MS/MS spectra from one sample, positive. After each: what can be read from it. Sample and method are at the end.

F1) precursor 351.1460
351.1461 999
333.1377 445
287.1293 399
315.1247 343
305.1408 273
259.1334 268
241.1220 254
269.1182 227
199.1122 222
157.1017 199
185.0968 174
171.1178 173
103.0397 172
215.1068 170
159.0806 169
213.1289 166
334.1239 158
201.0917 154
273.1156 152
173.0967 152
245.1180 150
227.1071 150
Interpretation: Likely formula C18H22O7 ([M+H]+, ion C18H23O7+). Confidence 0.94. Retention 3.2 min.
Peak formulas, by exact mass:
103.0397 = C4H7O3+
157.1017 = C12H13+ (loss of C6H10O7)
159.0806 = C11H11O+ (loss of C7H12O6)
171.1178 = C13H15+ (loss of C5H8O7)
173.0967 = C12H13O+ (loss of C6H10O6)
185.0968 = C13H13O+ (loss of C5H10O6)
199.1122 = C14H15O+ (loss of C4H8O6)
201.0917 = C13H13O2+ (loss of C5H10O5)
213.1289 = C15H17O+ (loss of C3H6O6)
215.1068 = C14H15O2+ (loss of C4H8O5)
227.1071 = C15H15O2+ (loss of C3H8O5)
245.1180 = C15H17O3+ (loss of C3H6O4)
259.1334 = C16H19O3+ (loss of C2H4O4)
269.1182 = C17H17O3+ (loss of CH6O4)
287.1293 = C17H19O4+ (loss of CH2O2 + H2O)
305.1408 = C17H21O5+ (loss of CH2O2)
315.1247 = C18H19O5+ (loss of 2 H2O)
351.1461 = C18H23O7+ precursor

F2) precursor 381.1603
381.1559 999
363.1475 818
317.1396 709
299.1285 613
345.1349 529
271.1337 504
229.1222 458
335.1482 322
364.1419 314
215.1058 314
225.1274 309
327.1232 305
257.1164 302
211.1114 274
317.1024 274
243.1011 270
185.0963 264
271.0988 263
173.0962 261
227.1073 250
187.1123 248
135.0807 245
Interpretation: Likely calcium adduct ion: CaC13H31N3O5S+. Confidence 0.74. Retention 3.3 min.

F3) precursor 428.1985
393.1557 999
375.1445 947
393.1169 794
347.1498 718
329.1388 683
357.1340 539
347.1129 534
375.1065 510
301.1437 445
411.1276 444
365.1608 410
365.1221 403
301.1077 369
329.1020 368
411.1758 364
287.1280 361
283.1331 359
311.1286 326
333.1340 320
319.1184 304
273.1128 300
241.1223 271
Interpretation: Likely calcium adduct ion: CaC14H36N4O6S+. Confidence 0.60. Retention 3.3 min.

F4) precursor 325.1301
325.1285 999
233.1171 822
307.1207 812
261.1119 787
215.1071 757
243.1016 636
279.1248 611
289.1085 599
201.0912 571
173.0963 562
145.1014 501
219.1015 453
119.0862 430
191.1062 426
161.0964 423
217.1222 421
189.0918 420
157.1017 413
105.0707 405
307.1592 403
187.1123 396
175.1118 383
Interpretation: Composition C16H21O7+; not identified further. Confidence 1.00. Retention 3.3 min.
Peak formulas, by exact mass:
105.0707 = C8H9+
119.0862 = C9H11+
145.1014 = C11H13+ (loss of C5H8O7)
157.1017 = C12H13+ (loss of C4H8O7)
161.0964 = C11H13O+ (loss of C5H8O6)
173.0963 = C12H13O+ (loss of C4H8O6)
175.1118 = C12H15O+ (loss of C4H6O6)
187.1123 = C13H15O+ (loss of C3H6O6)
189.0918 = C12H13O2+ (loss of C4H8O5)
201.0912 = C13H13O2+ (loss of C3H8O5)
215.1071 = C14H15O2+ (loss of C2H6O5)
243.1016 = C15H15O3+ (loss of CH6O4)
279.1248 = C15H19O5+ (loss of CH2O2)
289.1085 = C16H17O5+ (loss of 2 H2O)
325.1285 = C16H21O7+ precursor

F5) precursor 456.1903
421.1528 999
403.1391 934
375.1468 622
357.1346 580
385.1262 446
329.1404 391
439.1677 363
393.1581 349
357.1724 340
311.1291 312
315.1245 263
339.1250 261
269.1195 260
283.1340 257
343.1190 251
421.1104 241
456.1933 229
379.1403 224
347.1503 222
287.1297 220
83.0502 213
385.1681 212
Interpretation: Small ions: 83.0502 C5H7O+. Formula: undetermined. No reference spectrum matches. Retention 3.2 min.

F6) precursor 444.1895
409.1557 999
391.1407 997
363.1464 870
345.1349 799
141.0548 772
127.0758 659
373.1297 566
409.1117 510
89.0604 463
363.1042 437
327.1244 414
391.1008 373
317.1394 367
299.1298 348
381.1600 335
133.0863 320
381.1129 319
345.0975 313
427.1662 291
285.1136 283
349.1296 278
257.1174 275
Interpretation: Small ions: 133.0863 C6H13O3+, 127.0758 C7H11O2+, 89.0604 C4H9O2+. Formula: undetermined. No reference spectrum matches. Retention 3.2 min.

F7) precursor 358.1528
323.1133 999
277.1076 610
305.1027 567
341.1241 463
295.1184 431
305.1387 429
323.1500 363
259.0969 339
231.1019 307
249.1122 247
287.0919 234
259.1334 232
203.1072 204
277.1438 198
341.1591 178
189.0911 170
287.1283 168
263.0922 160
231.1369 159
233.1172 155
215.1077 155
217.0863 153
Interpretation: Formula: undetermined. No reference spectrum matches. Retention 3.1 min.

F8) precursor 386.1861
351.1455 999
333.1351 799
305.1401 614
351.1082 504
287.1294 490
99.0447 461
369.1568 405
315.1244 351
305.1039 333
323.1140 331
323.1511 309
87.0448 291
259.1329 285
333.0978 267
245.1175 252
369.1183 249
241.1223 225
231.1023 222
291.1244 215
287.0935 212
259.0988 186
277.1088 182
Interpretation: Likely calcium adduct ion: CaC17H32NO6+. Confidence 0.66. Retention 3.3 min.

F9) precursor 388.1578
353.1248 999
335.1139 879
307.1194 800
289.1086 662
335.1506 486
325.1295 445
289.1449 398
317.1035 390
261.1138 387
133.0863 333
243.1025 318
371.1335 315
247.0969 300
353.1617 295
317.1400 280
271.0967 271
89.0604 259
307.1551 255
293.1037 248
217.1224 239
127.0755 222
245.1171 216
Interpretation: Losses from the precursor: NH3 to 371.1335. Small ions: 89.0604 C4H9O2+. Formula: undetermined. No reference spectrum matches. Retention 3.1 min.

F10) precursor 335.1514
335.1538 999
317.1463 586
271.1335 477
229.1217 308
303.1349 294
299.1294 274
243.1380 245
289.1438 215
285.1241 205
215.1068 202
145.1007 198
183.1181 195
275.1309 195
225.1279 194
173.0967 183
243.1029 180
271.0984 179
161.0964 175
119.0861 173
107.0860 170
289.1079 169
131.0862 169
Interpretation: Losses from the precursor: C2H4O2 to 275.1309. Small ions: 131.0862 C10H11+, 119.0861 C9H11+, 107.0860 C8H11+. Formula: undetermined. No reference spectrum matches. Retention 3.4 min.

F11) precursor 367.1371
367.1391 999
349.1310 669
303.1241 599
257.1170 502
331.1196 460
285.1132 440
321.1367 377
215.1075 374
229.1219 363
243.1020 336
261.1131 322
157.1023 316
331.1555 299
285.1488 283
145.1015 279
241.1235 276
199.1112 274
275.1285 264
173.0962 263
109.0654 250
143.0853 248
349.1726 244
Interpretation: Likely formula C18H22O8 ([M+H]+, ion C18H23O8+). Confidence 0.87. Retention 3.3 min.
Peak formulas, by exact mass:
109.0654 = C7H9O+
143.0853 = C11H11+
145.1015 = C11H13+
157.1023 = C12H13+
173.0962 = C12H13O+ (loss of C6H10O7)
215.1075 = C14H15O2+ (loss of C4H8O6)
241.1235 = C16H17O2+ (loss of C2H6O6)
243.1020 = C15H15O3+ (loss of C3H8O5)
261.1131 = C15H17O4+ (loss of C3H6O4)
275.1285 = C16H19O4+ (loss of C2H4O4)
285.1132 = C17H17O4+ (loss of CH6O4)
303.1241 = C17H19O5+ (loss of CH2O2 + H2O)
331.1196 = C18H19O6+ (loss of 2 H2O)
349.1310 = C18H21O7+ (loss of H2O)
367.1391 = C18H23O8+ precursor

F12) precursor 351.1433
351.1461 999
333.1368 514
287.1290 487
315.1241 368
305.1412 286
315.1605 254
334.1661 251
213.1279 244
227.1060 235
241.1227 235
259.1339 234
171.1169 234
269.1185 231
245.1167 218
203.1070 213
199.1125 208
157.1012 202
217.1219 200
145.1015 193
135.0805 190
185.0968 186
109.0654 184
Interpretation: Best ion formula, uncertain: C18H23O7+. Confidence 0.60. Retention 3.4 min.
Peak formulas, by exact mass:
109.0654 = C7H9O+
135.0805 = C9H11O+
145.1015 = C11H13+
157.1012 = C12H13+ (loss of C6H10O7)
171.1169 = C13H15+ (loss of C5H8O7)
185.0968 = C13H13O+ (loss of C5H10O6)
199.1125 = C14H15O+ (loss of C4H8O6)
203.1070 = C13H15O2+ (loss of C5H8O5)
213.1279 = C15H17O+ (loss of C3H6O6)
241.1227 = C16H17O2+ (loss of C2H6O5)
259.1339 = C16H19O3+ (loss of C2H4O4)
269.1185 = C17H17O3+ (loss of CH6O4)
287.1290 = C17H19O4+ (loss of CH2O2 + H2O)
315.1241 = C18H19O5+ (loss of 2 H2O)
351.1461 = C18H23O7+ precursor

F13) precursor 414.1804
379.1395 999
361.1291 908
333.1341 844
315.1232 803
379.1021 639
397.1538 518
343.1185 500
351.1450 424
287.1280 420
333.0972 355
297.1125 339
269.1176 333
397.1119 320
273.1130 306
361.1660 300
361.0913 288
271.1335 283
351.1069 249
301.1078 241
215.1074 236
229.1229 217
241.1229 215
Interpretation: Reads as metal adduct ion. Confidence 0.75. Retention 3.1 min.

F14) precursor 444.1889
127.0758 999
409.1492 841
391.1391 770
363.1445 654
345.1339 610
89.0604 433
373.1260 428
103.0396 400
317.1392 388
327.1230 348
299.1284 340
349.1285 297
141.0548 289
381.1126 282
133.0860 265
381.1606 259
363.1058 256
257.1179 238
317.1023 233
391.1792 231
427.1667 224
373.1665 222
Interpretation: Likely formula C20H26O10 ([M+NH4]+, ion C20H30NO10+). Confidence 0.90. Retention 3.3 min.
Peak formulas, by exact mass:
89.0604 = C4H9O2+
103.0396 = C4H7O3+
127.0758 = C7H11O2+
133.0860 = C6H13O3+
141.0548 = C7H9O3+
299.1284 = C18H19O4+ (loss of C2H11NO6)
317.1023 = C17H17O6+ (loss of C3H13NO4)
317.1392 = C18H21O5+ (loss of C2H9NO5)
327.1230 = C19H19O5+ (loss of CH11NO5)
345.1339 = C19H21O6+ (loss of CH9NO4)
349.1285 = C18H21O7+ (loss of C2H9NO3)
363.1445 = C19H23O7+ (loss of CH7NO3)
391.1391 = C20H23O8+ (loss of 2 H2O + NH3)

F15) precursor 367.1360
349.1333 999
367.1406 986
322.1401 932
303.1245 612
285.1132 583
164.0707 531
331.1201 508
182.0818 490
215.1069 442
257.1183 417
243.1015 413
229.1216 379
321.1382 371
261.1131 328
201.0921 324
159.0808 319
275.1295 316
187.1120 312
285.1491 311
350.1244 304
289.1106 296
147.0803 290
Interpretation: Formula: undetermined. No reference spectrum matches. Retention 3.2 min.

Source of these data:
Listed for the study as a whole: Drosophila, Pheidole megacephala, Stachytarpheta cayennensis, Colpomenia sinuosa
Instrument: Q Exactive
Run details: extract: methanol (100%); material: seawater dissolved organic matter; method: C18 reverse phase, positive mode, Q Exactive; latitude and longitude as deposited: 21.64 N, 158.07 W
Dataset: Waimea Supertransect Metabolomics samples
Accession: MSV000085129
